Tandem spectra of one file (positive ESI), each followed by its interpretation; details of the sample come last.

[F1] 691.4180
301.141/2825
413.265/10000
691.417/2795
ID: Tentative composition C40H60NaO8+. It comes off at 684 s.
Assigned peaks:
- 301.141: C16H22NaO4+
- 413.265: C24H38NaO4+
- 691.417: C40H60NaO8+ precursor

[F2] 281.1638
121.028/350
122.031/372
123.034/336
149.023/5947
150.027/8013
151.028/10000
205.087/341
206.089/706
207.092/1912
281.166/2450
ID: Tentative composition C16H23O4+. What was isolated is the M+2 isotope of that ion. It comes off at 701 s.

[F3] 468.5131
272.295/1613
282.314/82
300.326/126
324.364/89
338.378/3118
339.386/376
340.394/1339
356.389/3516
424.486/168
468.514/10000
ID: C31H66NO+; most likely C31H66NO as [M]+. No structure assigned. Class: Organonitrogen compounds. It comes off at 601 s.
Assigned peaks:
- 272.295: C17H38NO+
- 338.378: C23H48N+
- 340.394: C23H50N+
- 356.389: C23H50NO+
- 424.486: C29H62N+ (C2H4O lost)
- 468.514: C31H66NO+ precursor

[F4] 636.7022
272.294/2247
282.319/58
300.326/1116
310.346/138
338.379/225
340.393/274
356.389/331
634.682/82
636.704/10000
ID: Formula candidates: C43H90NO+ 0.87. Assuming C43H90NO+: assigned ions: 356.389 C23H50NO+, 340.393 C23H50N+, 338.379 C23H48N+, 310.346 C21H44N+, 300.326 C19H42NO+, 272.294 C17H38NO+. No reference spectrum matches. It comes off at 687 s.

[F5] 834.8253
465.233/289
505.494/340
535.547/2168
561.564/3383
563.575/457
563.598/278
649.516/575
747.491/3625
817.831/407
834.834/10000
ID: Tentative composition C54H108NO4+. This ion alone may not settle the call. It comes off at 681 s.
Assigned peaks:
- 535.547: C36H71O2+
- 561.564: C38H73O2+
- 563.575: C38H75O2+
- 834.834: C54H108NO4+ precursor

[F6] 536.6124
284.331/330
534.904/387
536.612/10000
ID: C37H78N+; most likely C37H78N as [M]+. No structure assigned. It comes off at 629 s.

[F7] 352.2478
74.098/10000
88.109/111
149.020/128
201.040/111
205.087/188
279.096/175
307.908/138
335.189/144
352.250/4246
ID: Composition C20H34NO4+; not identified further. This scan alone may not settle the call. It comes off at 688 s.

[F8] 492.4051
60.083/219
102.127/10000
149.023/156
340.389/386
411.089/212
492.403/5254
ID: Tentative composition C30H54NO4+. It comes off at 652 s.

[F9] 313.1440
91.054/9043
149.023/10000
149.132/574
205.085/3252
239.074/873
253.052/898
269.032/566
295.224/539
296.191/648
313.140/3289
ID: Tentative composition C19H21O4+. This scan alone may not settle the call. It comes off at 686 s.
Assigned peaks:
- 91.054: C7H7+
- 149.023: C8H5O3+
- 149.132: C11H17+
- 205.085: C12H13O3+
- 313.140: C19H21O4+ precursor
Ranked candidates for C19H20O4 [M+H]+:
- 0.31 Benzyl butyl phthalate, CCCCOC(=O)c1ccccc1C(=O)OCc1ccccc1
- 0.69 something else

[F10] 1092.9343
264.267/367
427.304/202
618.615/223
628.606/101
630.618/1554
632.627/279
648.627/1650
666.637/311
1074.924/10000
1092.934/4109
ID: C66H126NO10+; most likely C66H125NO10 as [M+H]+. No structure assigned. Class: Sphingolipids. It comes off at 600 s.
Assigned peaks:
- 630.618: C42H80NO2+
- 648.627: C42H82NO3+
- 1074.924: C66H124NO9+ (H2O lost)
- 1092.934: C66H126NO10+ precursor
Ranked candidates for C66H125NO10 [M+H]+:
- 0.15 CCCCCCC=CCCCCCCCCCC(=O)OC1C(OCC(NC(=O)C(O)CCCCCCCCCCCCCCCCCCCCCC)C(O)C=CCCCCCCCCCCCCC)OC(CO)C(O)C1O
- 0.85 something else

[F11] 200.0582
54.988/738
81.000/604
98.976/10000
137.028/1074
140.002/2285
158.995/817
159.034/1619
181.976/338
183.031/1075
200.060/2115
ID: Reads as calcium adduct ion (CaC7H14NO3+). It comes off at 711 s.

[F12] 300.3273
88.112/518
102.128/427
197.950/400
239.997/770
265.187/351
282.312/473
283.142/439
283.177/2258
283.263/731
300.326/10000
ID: Tentative composition C19H42NO+. The call may need more than this one scan. It comes off at 706 s.

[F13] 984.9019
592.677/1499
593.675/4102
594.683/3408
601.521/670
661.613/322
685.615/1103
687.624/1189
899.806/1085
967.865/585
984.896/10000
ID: Composition C63H118NO6+; not identified further. It comes off at 667 s.

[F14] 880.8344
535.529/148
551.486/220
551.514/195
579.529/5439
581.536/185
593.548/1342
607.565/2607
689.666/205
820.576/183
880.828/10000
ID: Composition C55H110NO6+; not identified further. It comes off at 664 s.

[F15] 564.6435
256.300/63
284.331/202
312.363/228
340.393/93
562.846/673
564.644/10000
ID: Tentative composition C39H82N+. It comes off at 642 s.

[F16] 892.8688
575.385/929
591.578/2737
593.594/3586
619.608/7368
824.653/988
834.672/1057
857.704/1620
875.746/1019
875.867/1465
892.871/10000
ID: Tentative composition C57H114NO5+. It comes off at 687 s.

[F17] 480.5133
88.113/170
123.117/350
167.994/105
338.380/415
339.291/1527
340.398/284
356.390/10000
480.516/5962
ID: Tentative composition C32H66NO+. It comes off at 626 s.
Assigned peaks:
- 338.380: C23H48N+
- 356.390: C23H50NO+
- 480.516: C32H66NO+ precursor

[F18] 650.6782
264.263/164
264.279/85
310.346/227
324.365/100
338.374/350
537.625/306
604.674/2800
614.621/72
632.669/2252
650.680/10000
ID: Likely inorganic or metal-containing ion. It comes off at 622 s.

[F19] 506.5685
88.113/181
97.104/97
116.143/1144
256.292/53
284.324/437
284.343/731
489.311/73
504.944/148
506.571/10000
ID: Low-mass fragments fit 116.143 C7H18N+, 88.113 C5H14N+. Formula: undetermined. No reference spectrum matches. It comes off at 663 s.

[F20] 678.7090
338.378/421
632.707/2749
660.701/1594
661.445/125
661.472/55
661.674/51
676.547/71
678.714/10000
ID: Tentative composition C45H92NO2+. It comes off at 637 s.
Assigned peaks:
- 338.378: C23H48N+
- 632.707: C44H90N+ (CH2O2 lost)
- 660.701: C45H90NO+ (H2O lost)
- 678.714: C45H92NO2+ precursor
Ranked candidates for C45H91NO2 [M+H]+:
- 0.07 2-[di(henicosyl)amino]propanoic acid, CCCCCCCCCCCCCCCCCCCCCN(CCCCCCCCCCCCCCCCCCCCC)C(C)C(=O)O
- 0.04 2-[di(icosyl)amino]pentanoic acid, CCCCCCCCCCCCCCCCCCCCN(CCCCCCCCCCCCCCCCCCCC)C(CCC)C(=O)O
- 0.89 something else

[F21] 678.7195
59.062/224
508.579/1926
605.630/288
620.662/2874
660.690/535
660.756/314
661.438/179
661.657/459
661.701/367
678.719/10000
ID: Likely inorganic or metal-containing ion. It comes off at 599 s.

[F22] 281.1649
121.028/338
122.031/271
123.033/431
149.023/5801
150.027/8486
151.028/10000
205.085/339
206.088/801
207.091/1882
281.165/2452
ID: Tentative composition C16H23O4+. What was isolated is the M+2 isotope of that ion. It comes off at 680 s.

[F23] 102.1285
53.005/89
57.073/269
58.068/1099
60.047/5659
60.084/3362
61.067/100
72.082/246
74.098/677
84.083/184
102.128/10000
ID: Tentative composition C6H16N+. Much of the strong signal is not assigned to this ion. It comes off at 682 s.

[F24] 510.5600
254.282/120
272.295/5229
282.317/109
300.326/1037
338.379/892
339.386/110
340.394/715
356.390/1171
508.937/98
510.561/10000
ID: C34H72NO+; most likely C34H72NO as [M]+. No structure assigned. It comes off at 626 s.
Assigned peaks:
- 272.295: C17H38NO+
- 300.326: C19H42NO+
- 338.379: C23H48N+
- 340.394: C23H50N+
- 356.390: C23H50NO+
- 510.561: C34H72NO+ precursor
Ranked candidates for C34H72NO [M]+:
- 0.14 CCCCCCCCCCCCCCCCC[N+](CCO)(CCCC)CCCCCCCCCCC (in silico)
- 0.86 something else

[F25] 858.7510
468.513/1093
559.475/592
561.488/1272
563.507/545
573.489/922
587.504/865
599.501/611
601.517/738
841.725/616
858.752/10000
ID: Composition C54H100NO6+; not identified further. Class: Glycerolipids. This scan alone may not settle the call. It comes off at 607 s.
Assigned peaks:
- 468.513: C31H66NO+
- 559.475: C36H63O4+
- 561.488: C36H65O4+
- 573.489: C37H65O4+
- 587.504: C38H67O4+
- 599.501: C39H67O4+
- 601.517: C39H69O4+
- 841.725: C54H97O6+ (NH3 lost)
- 858.752: C54H100NO6+ precursor

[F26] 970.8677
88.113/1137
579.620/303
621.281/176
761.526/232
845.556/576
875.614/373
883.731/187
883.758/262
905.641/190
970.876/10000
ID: Tentative composition C62H114NO6+. What was isolated is the M+2 isotope of that ion. It comes off at 630 s.

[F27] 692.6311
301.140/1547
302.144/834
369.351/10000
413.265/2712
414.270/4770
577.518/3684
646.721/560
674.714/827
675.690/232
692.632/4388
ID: Tentative composition C47H82NO2+. It comes off at 648 s.
Assigned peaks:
- 369.351: C27H45+
- 577.518: C40H67NO+•
- 692.632: C47H82NO2+ precursor

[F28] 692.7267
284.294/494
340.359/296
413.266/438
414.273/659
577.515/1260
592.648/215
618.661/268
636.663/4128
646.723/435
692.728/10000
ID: Likely inorganic or metal-containing ion. It comes off at 614 s.

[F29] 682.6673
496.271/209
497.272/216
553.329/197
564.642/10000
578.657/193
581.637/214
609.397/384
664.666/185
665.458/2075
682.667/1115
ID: Formula candidates: C43H88NO4+ 0.35. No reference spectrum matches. It comes off at 648 s.

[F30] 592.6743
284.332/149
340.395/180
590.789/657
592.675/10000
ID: Tentative composition C41H86N+. It comes off at 661 s.

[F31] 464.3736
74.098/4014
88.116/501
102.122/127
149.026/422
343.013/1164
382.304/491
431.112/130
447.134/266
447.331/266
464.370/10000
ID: Tentative composition C28H50NO4+. This scan alone may not settle the call. It comes off at 686 s.

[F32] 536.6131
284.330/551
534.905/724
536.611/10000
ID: C37H78N+; most likely C37H78N as [M]+. No structure assigned. It comes off at 619 s.

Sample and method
Sample origin: Mus musculus
Study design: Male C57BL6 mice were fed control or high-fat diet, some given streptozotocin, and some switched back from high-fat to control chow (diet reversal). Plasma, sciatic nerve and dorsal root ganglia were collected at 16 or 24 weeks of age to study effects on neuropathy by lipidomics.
Run details: time: 24 weeks of age; material: sciatic nerve; strain: C57BL/6; treatment: high-fat diet, diet reversed to control
Data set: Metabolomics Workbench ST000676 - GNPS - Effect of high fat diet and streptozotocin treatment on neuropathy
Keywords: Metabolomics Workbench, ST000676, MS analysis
